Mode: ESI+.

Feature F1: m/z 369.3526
strong (>30%): 123.1189 135.1161 [C10H15+] 147.1164 [C11H15+] 159.1163 [C12H15+] 161.1339 369.3513 [C27H45+ precursor]
medium (5-30%): 91.0545 [C7H7+] 95.0856 [C7H11+] 105.0715 107.0849 [C8H11+] 119.0847 [C9H11+] 121.1000 149.1330 [C11H17+] 173.0107 175.1473 184.8852 184.9821 189.1631 [C14H21+]
Annotation?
Best ion formula, uncertain: C27H45+. Elutes at 372 s.

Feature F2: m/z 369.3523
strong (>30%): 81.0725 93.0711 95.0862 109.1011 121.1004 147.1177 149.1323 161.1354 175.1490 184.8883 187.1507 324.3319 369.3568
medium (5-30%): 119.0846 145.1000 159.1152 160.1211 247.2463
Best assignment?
Ion formula C27H45+; adduct and structure open. Elutes at 373 s.

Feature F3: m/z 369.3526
strong (>30%): 119.0856 [C9H11+] 121.1018 [C9H13+] 147.1169 [C11H15+] 161.1323 [C12H17+] 173.1302
medium (5-30%): 71.0879 83.0848 [C6H11+] 95.0849 [C7H11+] 107.0842 109.1011 [C8H13+] 131.0867 [C10H11+] 133.1017 [C10H13+] 148.1237 171.0865 229.1914 283.2600 324.3276 369.3513 [C27H45+ precursor]
Which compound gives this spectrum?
Best ion formula, uncertain: C27H45+. Elutes at 360 s.
